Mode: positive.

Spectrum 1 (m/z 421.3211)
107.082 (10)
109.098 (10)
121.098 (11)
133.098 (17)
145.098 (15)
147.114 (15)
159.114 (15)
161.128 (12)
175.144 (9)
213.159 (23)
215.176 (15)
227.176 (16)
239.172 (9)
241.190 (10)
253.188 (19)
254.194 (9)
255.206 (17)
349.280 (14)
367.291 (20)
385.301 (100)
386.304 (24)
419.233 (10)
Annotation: Neutral losses: 2 H2O to 385.301, 3 H2O to 367.291. Candidate ion formulas, none certain: C23H41N4O3+ (72% of fragment height). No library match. tR 5.1 min.

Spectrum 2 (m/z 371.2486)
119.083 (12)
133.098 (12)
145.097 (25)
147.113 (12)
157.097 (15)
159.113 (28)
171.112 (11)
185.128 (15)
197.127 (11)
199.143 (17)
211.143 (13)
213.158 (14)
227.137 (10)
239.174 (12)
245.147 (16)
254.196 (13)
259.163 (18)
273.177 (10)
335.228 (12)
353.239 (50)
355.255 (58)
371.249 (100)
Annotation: Neutral losses: H2O to 353.239, 2 H2O to 335.228. No confident formula. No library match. tR 5.2 min.

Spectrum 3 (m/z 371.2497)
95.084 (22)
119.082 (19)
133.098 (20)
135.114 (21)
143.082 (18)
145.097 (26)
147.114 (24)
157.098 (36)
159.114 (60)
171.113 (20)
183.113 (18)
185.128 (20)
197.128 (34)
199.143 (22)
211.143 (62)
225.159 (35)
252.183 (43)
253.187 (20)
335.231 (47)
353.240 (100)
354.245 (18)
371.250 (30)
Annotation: Neutral losses: H2O to 353.240. Low-mass fragments fit 145.097 C6H13N2O2+. No confident formula. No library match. tR 4.5 min.

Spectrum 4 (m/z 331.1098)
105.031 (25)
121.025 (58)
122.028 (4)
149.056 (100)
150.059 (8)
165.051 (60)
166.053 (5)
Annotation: Candidate ion formulas, none certain: C12H19N4O5S+ (88% of fragment height). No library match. tR 5.2 min.

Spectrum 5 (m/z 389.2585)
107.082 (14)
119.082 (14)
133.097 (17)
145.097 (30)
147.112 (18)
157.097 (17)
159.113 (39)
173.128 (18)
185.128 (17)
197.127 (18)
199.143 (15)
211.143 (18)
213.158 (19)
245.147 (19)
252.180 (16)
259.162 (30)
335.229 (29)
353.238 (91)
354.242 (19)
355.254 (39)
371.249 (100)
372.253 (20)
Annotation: Neutral losses: H2O to 371.249, 2 H2O to 353.238, 3 H2O to 335.229. Low-mass fragments fit 147.112 C6H15N2O2+. No confident formula. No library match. tR 5.2 min.

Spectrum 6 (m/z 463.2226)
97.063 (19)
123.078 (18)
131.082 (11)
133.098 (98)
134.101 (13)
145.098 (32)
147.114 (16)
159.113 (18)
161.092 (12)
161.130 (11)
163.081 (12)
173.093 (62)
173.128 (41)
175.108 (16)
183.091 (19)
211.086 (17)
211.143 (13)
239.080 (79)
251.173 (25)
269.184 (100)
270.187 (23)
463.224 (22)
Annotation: Low-mass fragments fit 161.092 C6H13N2O3+. Candidate ion formulas, none certain: C22H31N4O7+ (93% of fragment height). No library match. tR 4.4 min.

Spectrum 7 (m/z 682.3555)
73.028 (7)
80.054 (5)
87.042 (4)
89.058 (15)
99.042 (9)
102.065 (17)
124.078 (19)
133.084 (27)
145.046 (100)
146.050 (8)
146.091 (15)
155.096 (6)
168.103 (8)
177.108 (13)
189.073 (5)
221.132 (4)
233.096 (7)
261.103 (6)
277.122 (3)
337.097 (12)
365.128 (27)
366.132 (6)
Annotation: Low-mass fragments fit 102.065 C3H8N3O+, 73.028 C3H5O2+. No confident formula. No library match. tR 4.4 min.

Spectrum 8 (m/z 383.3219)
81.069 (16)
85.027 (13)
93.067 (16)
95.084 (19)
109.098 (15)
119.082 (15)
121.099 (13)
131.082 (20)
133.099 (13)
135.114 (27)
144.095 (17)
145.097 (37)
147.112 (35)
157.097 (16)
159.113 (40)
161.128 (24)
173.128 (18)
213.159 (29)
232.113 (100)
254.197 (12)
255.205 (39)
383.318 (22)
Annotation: Low-mass fragments fit 147.112 C6H15N2O2+, 145.097 C6H13N2O2+. No confident formula. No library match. tR 5.0 min.

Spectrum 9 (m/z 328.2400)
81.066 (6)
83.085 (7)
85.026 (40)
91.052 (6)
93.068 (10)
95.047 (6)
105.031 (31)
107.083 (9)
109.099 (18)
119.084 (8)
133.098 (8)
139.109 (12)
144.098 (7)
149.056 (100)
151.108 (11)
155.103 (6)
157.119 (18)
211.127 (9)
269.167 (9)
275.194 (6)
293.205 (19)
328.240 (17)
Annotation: Neutral losses: H2O + NH3 to 293.205. Low-mass fragments fit 151.108 C5H15N2O3+, 83.085 C6H11+. No confident formula. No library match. tR 5.0 min.

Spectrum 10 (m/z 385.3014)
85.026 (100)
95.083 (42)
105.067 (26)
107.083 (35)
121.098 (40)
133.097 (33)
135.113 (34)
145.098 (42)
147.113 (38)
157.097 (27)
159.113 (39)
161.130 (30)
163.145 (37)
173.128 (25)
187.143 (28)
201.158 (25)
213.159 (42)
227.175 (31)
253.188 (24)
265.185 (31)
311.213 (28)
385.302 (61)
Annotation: No confident formula. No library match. tR 5.1 min.

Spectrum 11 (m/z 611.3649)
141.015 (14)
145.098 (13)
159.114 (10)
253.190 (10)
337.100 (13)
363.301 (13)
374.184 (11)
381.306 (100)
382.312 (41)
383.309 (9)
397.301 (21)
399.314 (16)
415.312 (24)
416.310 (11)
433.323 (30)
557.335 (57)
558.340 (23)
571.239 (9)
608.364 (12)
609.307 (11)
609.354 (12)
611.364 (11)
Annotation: Neutral losses: 3 H2O to 557.335. No confident formula. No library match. tR 5.0 min.

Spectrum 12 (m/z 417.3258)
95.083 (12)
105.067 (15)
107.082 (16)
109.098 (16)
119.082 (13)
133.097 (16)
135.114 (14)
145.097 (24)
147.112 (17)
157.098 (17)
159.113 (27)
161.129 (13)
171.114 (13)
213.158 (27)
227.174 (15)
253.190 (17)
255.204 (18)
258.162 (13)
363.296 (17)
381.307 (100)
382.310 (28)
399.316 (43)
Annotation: Neutral losses: H2O to 399.316, 2 H2O to 381.307, 3 H2O to 363.296. Low-mass fragments fit 147.112 C6H15N2O2+. No confident formula. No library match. tR 5.4 min.

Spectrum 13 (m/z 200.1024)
81.033 (5)
103.052 (4) = C3H7N2O2+ loss of C5H7NO
106.062 (25)
107.069 (21)
108.042 (25)
109.049 (100)
110.054 (5)
167.071 (5)
183.077 (6) = C8H11N2O3+ loss of NH3
185.076 (6)
200.102 (27) = C8H14N3O3+ (precursor)
Annotation: Ion C8H14N3O3+, likely [M+H]+ of C8H13N3O3; structure open. tR 5.1 min.

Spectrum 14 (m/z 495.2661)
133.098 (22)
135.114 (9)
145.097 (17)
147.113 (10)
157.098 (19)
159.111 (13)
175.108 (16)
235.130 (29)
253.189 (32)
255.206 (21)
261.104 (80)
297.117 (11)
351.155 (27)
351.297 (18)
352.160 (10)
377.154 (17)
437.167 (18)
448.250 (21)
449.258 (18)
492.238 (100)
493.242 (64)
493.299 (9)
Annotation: Neutral losses: CH2O2 to 449.258. Low-mass fragments fit 147.113 C6H15N2O2+. No confident formula. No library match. tR 4.9 min.

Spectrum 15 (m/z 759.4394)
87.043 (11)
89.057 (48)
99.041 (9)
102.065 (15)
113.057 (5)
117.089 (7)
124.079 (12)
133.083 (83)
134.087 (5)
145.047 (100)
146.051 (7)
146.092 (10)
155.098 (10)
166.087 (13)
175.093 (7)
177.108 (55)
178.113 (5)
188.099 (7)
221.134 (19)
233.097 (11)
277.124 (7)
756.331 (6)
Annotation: Low-mass fragments fit 146.092 C5H12N3O2+, 87.043 C4H7O2+. No confident formula. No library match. tR 4.4 min.

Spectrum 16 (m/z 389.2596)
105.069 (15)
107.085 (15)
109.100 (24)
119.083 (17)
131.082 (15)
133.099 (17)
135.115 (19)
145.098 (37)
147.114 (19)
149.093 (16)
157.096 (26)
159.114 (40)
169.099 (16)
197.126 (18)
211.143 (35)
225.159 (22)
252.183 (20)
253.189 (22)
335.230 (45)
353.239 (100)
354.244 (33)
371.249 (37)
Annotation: Neutral losses: H2O to 371.249, 2 H2O to 353.239, 3 H2O to 335.230. No confident formula. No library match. tR 4.5 min.

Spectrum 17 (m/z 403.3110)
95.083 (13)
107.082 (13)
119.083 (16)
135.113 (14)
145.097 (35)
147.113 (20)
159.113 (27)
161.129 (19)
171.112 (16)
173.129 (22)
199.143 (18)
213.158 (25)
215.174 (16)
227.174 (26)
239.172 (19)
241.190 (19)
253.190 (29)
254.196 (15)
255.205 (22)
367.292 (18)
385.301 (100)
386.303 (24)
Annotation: Neutral losses: H2O to 385.301, 2 H2O to 367.292. No confident formula. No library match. tR 5.1 min.

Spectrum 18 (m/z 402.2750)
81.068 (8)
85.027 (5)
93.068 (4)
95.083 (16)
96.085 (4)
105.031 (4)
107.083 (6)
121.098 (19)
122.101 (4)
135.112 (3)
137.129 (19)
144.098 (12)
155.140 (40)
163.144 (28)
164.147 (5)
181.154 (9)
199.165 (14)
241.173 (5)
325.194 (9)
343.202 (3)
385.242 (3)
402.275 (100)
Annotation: Low-mass fragments fit 135.112 C5H15N2O2+. No confident formula. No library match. tR 4.6 min.

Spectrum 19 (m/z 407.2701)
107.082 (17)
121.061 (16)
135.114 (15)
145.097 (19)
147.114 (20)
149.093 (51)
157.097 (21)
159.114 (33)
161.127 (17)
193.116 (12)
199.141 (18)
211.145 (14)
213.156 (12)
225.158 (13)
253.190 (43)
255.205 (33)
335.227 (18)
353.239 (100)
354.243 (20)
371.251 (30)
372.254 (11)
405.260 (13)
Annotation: Neutral losses: 2 H2O to 371.251, 3 H2O to 353.239. No confident formula. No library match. tR 4.5 min.

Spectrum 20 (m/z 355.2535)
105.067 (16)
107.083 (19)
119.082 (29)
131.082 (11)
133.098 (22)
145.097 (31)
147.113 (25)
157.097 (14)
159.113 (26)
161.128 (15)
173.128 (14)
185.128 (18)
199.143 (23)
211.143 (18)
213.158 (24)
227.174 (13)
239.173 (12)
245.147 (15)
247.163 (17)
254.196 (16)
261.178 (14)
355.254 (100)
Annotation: Candidate ion formulas, none certain: C19H36N2O2P+ (72% of fragment height). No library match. tR 5.2 min.

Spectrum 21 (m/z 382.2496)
85.027 (18)
93.068 (7) = C2H9N2O2+
95.082 (7)
105.031 (8) = C2H5N2O3+
105.067 (7) = C3H9N2O2+
109.101 (8) = C8H13+
119.083 (7) = C4H11N2O2+
121.098 (7) = C4H13N2O2+
133.098 (8) = C5H13N2O2+
135.114 (11) = C5H15N2O2+
144.096 (10)
145.099 (7) = C6H13N2O2+
147.115 (8) = C6H15N2O2+
159.115 (8) = C7H15N2O2+
161.129 (13) = C7H17N2O2+
213.156 (8)
232.112 (100)
233.074 (10)
233.116 (16)
254.194 (8)
255.206 (9) = C14H27N2O2+
382.252 (27) = C18H32N5O4+ (precursor)
Annotation: Tentative composition C18H32N5O4+. This spectrum alone may not be enough to confirm it. tR 5.0 min.
Chance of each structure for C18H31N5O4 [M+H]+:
  CC(C)CC(NC(=O)C(CC(C)C)NC(=O)C(N)Cc1cnc[nH]1)C(=O)O: 7%
  CCC(C)C(NC(=O)C(CC(C)C)NC(=O)C(N)Cc1cnc[nH]1)C(=O)O: 4%
  CCC(C)C(NC(=O)C(NC(=O)C(N)Cc1cnc[nH]1)C(C)CC)C(=O)O: 4%
  CCC(C)C(NC(=O)C(N)Cc1cnc[nH]1)C(=O)NC(CC(C)C)C(=O)O: 3%
  other: 82%

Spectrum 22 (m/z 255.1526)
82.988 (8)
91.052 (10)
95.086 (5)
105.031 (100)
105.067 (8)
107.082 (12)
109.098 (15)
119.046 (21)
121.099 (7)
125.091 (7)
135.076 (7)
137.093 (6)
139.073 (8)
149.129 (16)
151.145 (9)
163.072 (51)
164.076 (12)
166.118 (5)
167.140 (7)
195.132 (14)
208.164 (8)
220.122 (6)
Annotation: Neutral losses: C2H4O2 to 195.132. Low-mass fragments fit 95.086 C7H11+. No confident formula. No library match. tR 5.0 min.

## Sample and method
Organism: Homo sapiens
Mass spectrometer: maXis
Preparation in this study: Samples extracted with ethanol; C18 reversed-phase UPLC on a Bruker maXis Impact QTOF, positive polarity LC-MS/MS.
Material: feces
Clinical group: healthy late preterm infant
Method: C18 RP-UPLC maXis Impact positive mode
Tags: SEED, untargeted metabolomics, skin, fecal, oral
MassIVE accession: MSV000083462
